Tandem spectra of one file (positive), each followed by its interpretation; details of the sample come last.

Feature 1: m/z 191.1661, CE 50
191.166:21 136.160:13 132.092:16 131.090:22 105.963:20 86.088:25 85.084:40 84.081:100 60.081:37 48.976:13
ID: Ion formula C9H21N2O2+; adduct and structure open. The selected precursor is its M+2 isotope peak. The spectrum may be mixed. Observed at 12.2 min.

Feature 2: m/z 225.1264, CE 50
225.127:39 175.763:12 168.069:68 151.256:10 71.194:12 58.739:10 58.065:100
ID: Ion formula C8H21N2O3S+; adduct and structure open. Observed at 12.2 min.
Peak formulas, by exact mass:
58.065 C3H8N+
168.069 C5H14NO3S+ (loss of C3H7N)
225.127 C8H21N2O3S+ (precursor)
Possible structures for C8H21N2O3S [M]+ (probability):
0.30 3-aminopropyl-dimethyl-(3-sulfopropyl)azanium, C[N+](C)(CCCN)CCCS(=O)(=O)O
0.70 none of these

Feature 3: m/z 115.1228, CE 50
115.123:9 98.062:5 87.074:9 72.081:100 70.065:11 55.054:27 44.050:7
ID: Likely formula C6H14N2 ([M+H]+, ion C6H15N2+). Observed at 12.2 min.
Peak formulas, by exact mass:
44.050 C2H6N+ (loss of C4H9N)
55.054 C4H7+ (loss of C2H8N2)
70.065 C4H8N+ (loss of C2H7N)
72.081 C4H10N+ (loss of C2H5N)
115.123 C6H15N2+ (precursor)
Possible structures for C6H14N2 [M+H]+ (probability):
0.05 2,4,5-trimethylimidazolidine, CC1NC(C)C(C)N1
0.04 2-methyl-1,3-diazepane, CC1NCCCCN1
0.04 N'-ethenylbutane-1,4-diamine, C=CNCCCCN
0.03 2-(aziridin-1-yl)-2-methylpropan-1-amine, CC(C)(CN)N1CC1
0.84 none of these

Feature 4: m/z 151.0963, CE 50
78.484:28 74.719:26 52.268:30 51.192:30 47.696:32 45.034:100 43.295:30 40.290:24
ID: Ion formula C6H15O4+; adduct and structure open. This scan alone may not settle the call. Some main peaks are unassigned, so the spectrum may be mixed. Observed at 12.2 min.

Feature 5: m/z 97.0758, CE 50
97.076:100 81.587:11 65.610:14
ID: Tentative composition C5H9N2+. May be an in-source fragment. Observed at 12.2 min.

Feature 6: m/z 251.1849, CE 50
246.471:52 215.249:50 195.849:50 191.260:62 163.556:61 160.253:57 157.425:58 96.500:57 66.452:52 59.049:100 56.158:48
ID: Tentative composition C12H27O5+. Some main peaks are unassigned, so the spectrum may be mixed. Observed at 12.2 min.

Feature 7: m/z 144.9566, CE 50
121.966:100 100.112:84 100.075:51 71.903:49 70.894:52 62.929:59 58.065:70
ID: Reads as inorganic or metal-containing ion. The spectrum may be mixed. Observed at 12.2 min.

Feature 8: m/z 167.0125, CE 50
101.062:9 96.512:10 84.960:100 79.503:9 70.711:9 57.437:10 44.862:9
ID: Probably not a sample metabolite as such: calcium adduct ion, CaC5H7N2O2+. This scan alone may not settle the call. Observed at 12.2 min.

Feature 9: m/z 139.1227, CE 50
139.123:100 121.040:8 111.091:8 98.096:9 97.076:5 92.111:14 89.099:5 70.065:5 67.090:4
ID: Ion formula C8H15N2+; adduct and structure open. Observed at 12.2 min.

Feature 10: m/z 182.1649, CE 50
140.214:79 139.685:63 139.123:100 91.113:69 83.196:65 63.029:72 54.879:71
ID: Tentative composition C10H20N3+. Some main peaks are unassigned, so the spectrum may be mixed. Observed at 12.2 min.

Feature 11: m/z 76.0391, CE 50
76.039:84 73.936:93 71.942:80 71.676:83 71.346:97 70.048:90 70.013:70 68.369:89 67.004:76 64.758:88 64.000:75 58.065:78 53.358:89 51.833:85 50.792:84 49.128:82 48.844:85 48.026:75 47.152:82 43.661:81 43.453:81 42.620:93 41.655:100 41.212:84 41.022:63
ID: Tentative composition C2H6NO2+. This scan alone may not settle the call. Some main peaks are unassigned, so the spectrum may be mixed. Observed at 12.2 min.

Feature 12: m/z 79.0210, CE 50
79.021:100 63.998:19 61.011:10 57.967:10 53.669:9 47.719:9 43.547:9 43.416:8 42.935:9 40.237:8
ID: [M+H]+ of C2H6OS; a weak lead is Dimethyl sulfoxide, C[S+](C)[O-] or something close to it. Observed at 12.2 min.

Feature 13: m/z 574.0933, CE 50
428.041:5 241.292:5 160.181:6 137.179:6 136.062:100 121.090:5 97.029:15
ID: Likely formula C16H25N5O14P2 ([M+H]+, ion C16H26N5O14P2+). Observed at 12.2 min.
Peak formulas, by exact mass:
97.029 C5H5O2+
136.062 C5H6N5+
160.181 C8H22N3+
428.041 C15H16N3O8P2+
Possible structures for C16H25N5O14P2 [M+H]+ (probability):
0.17 CC1OC(OP(=O)(O)OP(=O)(O)OCC2OC(n3cnc4c(N)ncnc43)C(O)C2O)C(O)C(O)C1O
0.04 CC(OP(=O)(OCC1OC(n2cnc3c(N)ncnc32)C(O)C1O)OP(=O)(O)O)C(O)C(O)C(O)C=O
0.79 none of these

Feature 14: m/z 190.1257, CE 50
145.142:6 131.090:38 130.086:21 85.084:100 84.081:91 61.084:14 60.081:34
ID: Tentative composition C9H20NOS+. The spectrum may be mixed. Observed at 12.2 min.

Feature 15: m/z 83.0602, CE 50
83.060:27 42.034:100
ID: Ion formula C4H7N2+; adduct and structure open. This scan alone may not settle the call. Observed at 12.1 min.
Peak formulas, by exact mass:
42.034 C2H4N+ (loss of C2H3N)
83.060 C4H7N2+ (precursor)

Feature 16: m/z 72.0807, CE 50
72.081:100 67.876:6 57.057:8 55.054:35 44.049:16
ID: Likely formula C4H9N ([M+H]+, ion C4H10N+). Observed at 12.2 min.
Peak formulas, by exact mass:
44.049 C2H6N+ (loss of C2H4)
55.054 C4H7+ (loss of NH3)
72.081 C4H10N+ (precursor)
Possible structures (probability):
0.21 Pyrrolidine, C1CCNC1 as [M+H]+
0.05 1-amino-2-methylpropan-2-ol, CC(C)(O)CN as [M+H-H2O]+
0.74 none of these

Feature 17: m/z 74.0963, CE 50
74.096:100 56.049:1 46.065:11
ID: Ion formula C4H12N+; adduct and structure open. May be an in-source fragment. Observed at 12.2 min.
Peak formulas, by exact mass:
46.065 C2H8N+ (loss of C2H4)
74.096 C4H12N+ (precursor)

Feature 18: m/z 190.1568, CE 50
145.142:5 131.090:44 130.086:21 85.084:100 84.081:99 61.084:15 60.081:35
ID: No formula scored well. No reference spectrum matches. The spectrum may be mixed. Observed at 12.2 min.

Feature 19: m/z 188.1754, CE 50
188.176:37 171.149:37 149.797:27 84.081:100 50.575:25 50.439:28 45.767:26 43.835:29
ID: Likely formula C9H21N3O ([M+H]+, ion C9H22N3O+). Observed at 12.2 min.
Peak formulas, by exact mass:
84.081 C5H10N+
171.149 C9H19N2O+ (loss of NH3)
188.176 C9H22N3O+ (precursor)
Possible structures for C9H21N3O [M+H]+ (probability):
0.11 N8-Acetylspermidine, CC(=O)NCCCCNCCCN
0.89 none of these

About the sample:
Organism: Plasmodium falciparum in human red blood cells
Acquired on: Thermo Orbitrap Exploris 240
Health: infected
Strain: PfD7-GFP
Time: 12 h
Material: red blood cells
Dose: 41 µM
Run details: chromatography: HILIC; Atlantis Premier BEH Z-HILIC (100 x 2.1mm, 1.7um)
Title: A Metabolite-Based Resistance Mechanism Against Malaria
